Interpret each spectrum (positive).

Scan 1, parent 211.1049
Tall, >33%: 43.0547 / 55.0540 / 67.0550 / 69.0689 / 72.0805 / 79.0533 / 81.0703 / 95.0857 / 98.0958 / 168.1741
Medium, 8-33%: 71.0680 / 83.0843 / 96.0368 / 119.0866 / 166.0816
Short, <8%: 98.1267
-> By mass alone: 98.0958 C6H12N+, 81.0703 C6H9+, 72.0805 C4H10N+, 69.0689 C5H9+, 67.0550 C5H7+, 55.0540 C4H7+, 43.0547 C3H7+.

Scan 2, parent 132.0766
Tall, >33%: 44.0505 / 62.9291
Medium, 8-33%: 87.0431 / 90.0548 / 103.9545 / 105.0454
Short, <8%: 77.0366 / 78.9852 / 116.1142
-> By mass alone: 90.0548 C3H8NO2+, 87.0431 C4H7O2+.

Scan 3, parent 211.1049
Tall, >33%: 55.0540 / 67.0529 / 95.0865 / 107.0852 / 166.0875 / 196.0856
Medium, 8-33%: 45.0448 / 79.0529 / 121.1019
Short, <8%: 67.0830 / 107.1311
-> By mass alone: 55.0540 C4H7+.

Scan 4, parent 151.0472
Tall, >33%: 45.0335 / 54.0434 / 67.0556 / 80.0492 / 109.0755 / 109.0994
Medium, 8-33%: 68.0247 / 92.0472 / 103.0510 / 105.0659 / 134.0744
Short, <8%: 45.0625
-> By mass alone: 80.0492 C5H6N+, 45.0335 C2H5O+.

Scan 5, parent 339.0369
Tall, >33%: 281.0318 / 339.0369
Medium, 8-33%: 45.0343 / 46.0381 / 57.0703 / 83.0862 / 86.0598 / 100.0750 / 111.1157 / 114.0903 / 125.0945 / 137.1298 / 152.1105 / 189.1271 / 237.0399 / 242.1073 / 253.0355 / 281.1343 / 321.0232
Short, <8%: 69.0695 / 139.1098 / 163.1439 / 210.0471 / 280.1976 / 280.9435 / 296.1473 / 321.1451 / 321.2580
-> Ranked ion formulas (unconfirmed): C14H12ClN2O6+ 0.14. Losses from the precursor: C3H2O3 to 253.0355. By mass alone: 111.1157 C8H15+, 86.0598 C4H8NO+, 83.0862 C6H11+, 69.0695 C5H9+, 57.0703 C4H9+, 45.0343 C2H5O+.

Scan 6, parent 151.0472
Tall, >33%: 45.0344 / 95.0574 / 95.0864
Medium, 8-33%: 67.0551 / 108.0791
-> By mass alone: 45.0344 C2H5O+.

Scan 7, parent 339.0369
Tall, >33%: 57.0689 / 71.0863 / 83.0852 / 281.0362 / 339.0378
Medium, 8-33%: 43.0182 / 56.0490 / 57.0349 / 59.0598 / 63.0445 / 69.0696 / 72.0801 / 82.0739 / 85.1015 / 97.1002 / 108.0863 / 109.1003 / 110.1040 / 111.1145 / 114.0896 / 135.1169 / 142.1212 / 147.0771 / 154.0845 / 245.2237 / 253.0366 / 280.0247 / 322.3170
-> By mass alone: 135.1169 C10H15+, 109.1003 C8H13+, 97.1002 C7H13+, 85.1015 C6H13+, 83.0852 C6H11+, 72.0801 C4H10N+, 71.0863 C5H11+, 69.0696 C5H9+, 63.0445 C2H7O2+, 59.0598 C2H7N2+, 57.0689 C4H9+, 56.0490 C3H6N+, 43.0182 C2H3O+.

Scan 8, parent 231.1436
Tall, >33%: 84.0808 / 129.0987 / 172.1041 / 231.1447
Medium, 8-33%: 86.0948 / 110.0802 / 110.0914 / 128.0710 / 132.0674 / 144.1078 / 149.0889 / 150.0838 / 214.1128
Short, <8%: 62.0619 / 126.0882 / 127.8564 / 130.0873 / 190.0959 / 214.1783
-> Ion formula probably C12H16N5+. What was isolated is the M+1 isotope of that ion.

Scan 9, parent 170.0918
Tall, >33%: 124.0866 [C6H10N3+ (loss of CH2O2)]
Medium, 8-33%: 83.0607 [C4H7N2+ (piece *c1cn(C)cn1)] / 96.0683 / 109.0755 [C6H9N2+ (loss of CH3NO2)]
Short, <8%: 43.0551 / 81.0442 / 95.0599 [C5H7N2+ (piece *Cc1cn(C)cn1)] / 96.9351 / 97.0741 / 125.0706 / 170.0919 [C7H12N3O2+ precursor]
-> Likely 1-Methyl-L-histidine, Cn1cnc(CC(N)C(=O)O)c1 (C7H11N3O2, [M+H]+). (p = 0.88).
Ranked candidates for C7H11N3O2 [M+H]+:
  0.88 1-Methyl-L-histidine, Cn1cnc(CC(N)C(=O)O)c1
  0.12 something else

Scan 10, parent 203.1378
Tall, >33%: 84.0809 [C5H10N+ (loss of C4H9NO3)] / 98.0971 [C6H12N+ (loss of C3H7NO3)] / 130.0851 [C6H12NO2+ (loss of C3H7NO)] / 161.1258
Medium, 8-33%: 83.0856 [C6H11+ (loss of C3H8N2O3)] / 97.8580 / 112.1110 [C7H14N+ (loss of C2H5NO3)] / 116.1031 / 139.1221 [C8H15N2+ (loss of CH2O2 + H2O)] / 172.0986
Short, <8%: 45.0542 / 56.0484 [C3H6N+ (loss of C6H13NO3)] / 67.0552 [C5H7+ (loss of C4H12N2O3)] / 167.1172 [C9H15N2O+ (loss of 2 H2O)] / 167.8095
-> Likely N2-acetyl,N6-methyllysine, CNCCCCC(NC(C)=O)C(=O)O (C9H18N2O3, [M+H]+). (p = 0.71).
Ranked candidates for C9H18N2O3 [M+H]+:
  0.71 N2-acetyl,N6-methyllysine, CNCCCCC(NC(C)=O)C(=O)O
  0.29 something else

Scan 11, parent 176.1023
Tall, >33%: 60.0555 / 71.0496 [C4H7O+ (loss of C2H7N3O2)] / 130.0966 [C5H12N3O+ (loss of CH2O2)]
Medium, 8-33%: 41.0389 [C3H5+ (loss of C3H9N3O3)] / 43.0549 [C3H7+ (loss of C3H7N3O3)] / 53.0385 [C4H5+ (loss of C2H9N3O3)] / 59.0488 [C3H7O+ (loss of C3H7N3O2)] / 70.0656 [C4H8N+ (loss of C2H6N2O3)] / 98.0607 [C5H8NO+ (loss of CH6N2O2)] / 134.0771 / 158.0862
Short, <8%: 131.0802
-> [M+H]+ of C6H13N3O3; best candidate, uncertain: 5-Guanidino-2-hydroxypentanoic acid, N=C(N)NCCCC(O)C(=O)O. (p = 0.59).
Ranked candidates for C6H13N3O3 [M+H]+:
  0.59 5-Guanidino-2-hydroxypentanoic acid, N=C(N)NCCCC(O)C(=O)O
  0.41 something else

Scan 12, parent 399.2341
Tall, >33%: 45.0454 / 399.2333 [C17H31N6O5+ precursor]
Medium, 8-33%: 57.0345 [C3H5O+] / 158.0912 / 175.1196 [C6H15N4O2+] / 269.1235 [C11H17N4O4+ (loss of C6H14N2O)] / 382.2111
Short, <8%: 45.0687 / 70.0635 / 72.0818 / 113.0685 / 116.0699 [C5H10NO2+] / 126.1317 / 129.0633 / 141.1145 / 159.0968 / 172.0749 [C11H10NO+] / 179.0982 / 197.1243 [C5H17N4O4+] / 243.0923 / 254.2454 / 265.1329 [C15H15N5+•] / 287.9807 / 310.3043 / 311.2362 / 341.1392 / 345.0083 / 363.1524
-> Ion formula probably C17H31N6O5+. (p = 0.59).

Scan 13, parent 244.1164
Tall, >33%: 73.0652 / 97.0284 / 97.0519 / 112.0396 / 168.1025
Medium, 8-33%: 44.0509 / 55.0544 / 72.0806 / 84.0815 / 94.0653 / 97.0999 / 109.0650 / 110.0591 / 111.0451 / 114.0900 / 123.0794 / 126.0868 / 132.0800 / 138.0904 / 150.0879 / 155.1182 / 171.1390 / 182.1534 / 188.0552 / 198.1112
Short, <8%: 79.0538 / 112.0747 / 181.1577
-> Ranked ion formulas (unconfirmed): C11H18NO5+ 0.69. The first would be C11H17NO5 as [M+H]+. If C11H18NO5+: main product ions: 198.1112 C10H16NO3+, 188.0552 C7H10NO5+, 168.1025 C9H14NO2+, 138.0904 C8H12NO+, 132.0800 C9H10N+, 123.0794 C8H11O+, 112.0747 C6H10NO+, 112.0396 C5H6NO2+, 110.0591 C6H8NO+, 109.0650 C7H9O+, 97.0284 C5H5O2+, 94.0653 C6H8N+, 84.0815 C5H10N+, 79.0538 C6H7+, 73.0652 C4H9O+, 72.0806 C4H10N+, 55.0544 C4H7+. Losses from the precursor: CH2O2 to 198.1112.

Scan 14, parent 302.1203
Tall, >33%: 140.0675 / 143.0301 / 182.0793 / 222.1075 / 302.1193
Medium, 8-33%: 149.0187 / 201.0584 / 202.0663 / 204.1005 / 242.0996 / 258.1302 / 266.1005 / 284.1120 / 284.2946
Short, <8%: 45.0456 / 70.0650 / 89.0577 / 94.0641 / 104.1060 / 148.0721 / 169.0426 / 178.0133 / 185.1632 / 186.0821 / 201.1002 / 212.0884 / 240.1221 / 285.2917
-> Losses from the precursor: 2 H2O to 266.1005, CO2 to 258.1302, C6H10O5 to 140.0675. By mass alone: 104.1060 C5H14NO+, 70.0650 C4H8N+.

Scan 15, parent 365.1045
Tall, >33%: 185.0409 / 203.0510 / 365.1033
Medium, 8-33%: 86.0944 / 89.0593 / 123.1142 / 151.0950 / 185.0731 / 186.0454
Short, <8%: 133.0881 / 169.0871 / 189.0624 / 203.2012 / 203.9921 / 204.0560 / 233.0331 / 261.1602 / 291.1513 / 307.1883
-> Likely formula C12H22O11 ([M+Na]+, ion C12H22NaO11+).

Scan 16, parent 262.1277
Tall, >33%: 72.0805 [C4H10N+ (loss of C7H10O6)] / 85.0284 [C4H5O2+ (loss of C7H15NO4)] / 126.0901 / 216.1230 [C10H18NO4+ (loss of CH2O2)]
Medium, 8-33%: 60.0786 / 64.9765 / 71.0116 / 84.0785 / 86.0947 / 87.0422 / 100.1115 [C6H14N+ (loss of C5H6O6)] / 114.0920 [C6H12NO+ (loss of C5H8O5)] / 127.0353 / 135.0710 / 138.0880 / 143.0529 / 152.1050 / 161.0642 / 214.1736 / 214.2090 / 241.8987 / 244.1127 / 245.1196 / 262.1284 [C11H20NO6+ precursor]
Short, <8%: 43.0195 / 99.0434 [C5H7O2+ (loss of C6H13NO4)] / 102.0949 / 138.1032
-> Ion formula probably C11H20NO6+. (p = 0.80).

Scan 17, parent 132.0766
Tall, >33%: 43.0300 / 44.0499 [C2H6N+ (loss of C2H4N2O2)]
Medium, 8-33%: 62.9292 / 90.0558 [C3H8NO2+ (loss of CH2N2)] / 117.0546
Short, <8%: 68.0490 / 72.0432 / 114.0675 / 132.0762 [C4H10N3O2+ precursor]
-> Likely Creatine, CN(CC(=O)O)C(=N)N (C4H9N3O2, [M+H]+). (p = 0.89).
Ranked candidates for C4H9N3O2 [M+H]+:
  0.89 Creatine, CN(CC(=O)O)C(=N)N
  0.11 something else

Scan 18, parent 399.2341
Tall, >33%: 158.0910 / 399.2340 [C17H31N6O5+ precursor]
Medium, 8-33%: 45.0443 / 60.0558 / 116.0704 [C5H10NO2+] / 175.1148 / 197.1272
Short, <8%: 45.0338 [C2H5O+] / 57.0345 / 70.0647 [C4H8N+] / 89.0615 / 101.0561 / 101.0962 [C6H13O+] / 109.0995 / 112.0880 / 113.0693 / 123.0402 / 133.0936 / 141.0879 / 157.1042 / 184.0710 [C7H10N3O3+] / 267.0871 / 288.1956 [C16H24N4O+•] / 311.2065 [C15H27N4O3+ (loss of C2H4N2O2)] / 355.0153 / 355.1981 [C16H27N4O5+ (loss of CH4N2)] / 381.2255 [C17H29N6O4+ (loss of H2O)] / 383.2109
-> Likely formula C17H30N6O5 ([M+H]+, ion C17H31N6O5+). (p = 0.87).
Ranked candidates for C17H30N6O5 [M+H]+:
  0.21 CC(C)CC(NC(=O)C1CCC(=O)N1)C(=O)NC(CCCN=C(N)N)C(=O)O
  0.05 Pyroglutamylisoleucylarginine, CCC(C)C(NC(=O)C1CCC(=O)N1)C(=O)NC(CCCN=C(N)N)C(=O)O
  0.74 something else

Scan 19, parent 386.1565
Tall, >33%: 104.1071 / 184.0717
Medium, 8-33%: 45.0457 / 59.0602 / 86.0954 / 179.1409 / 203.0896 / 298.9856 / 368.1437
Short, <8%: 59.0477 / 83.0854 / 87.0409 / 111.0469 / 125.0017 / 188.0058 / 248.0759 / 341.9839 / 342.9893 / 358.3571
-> Ranked ion formulas (unconfirmed): C17H28N3O3S2+ 0.09. By mass alone: 104.1071 C5H14NO+, 86.0954 C5H12N+, 83.0854 C6H11+, 59.0602 C2H7N2+. Often a marker: 104.1071 (choline); isomers are possible.

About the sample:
Source: Homo sapiens
MS platform: 6545 Q-TOF LC/MS
Project: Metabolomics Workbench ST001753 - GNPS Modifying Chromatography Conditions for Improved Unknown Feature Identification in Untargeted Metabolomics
Tags: GNPS
MassIVE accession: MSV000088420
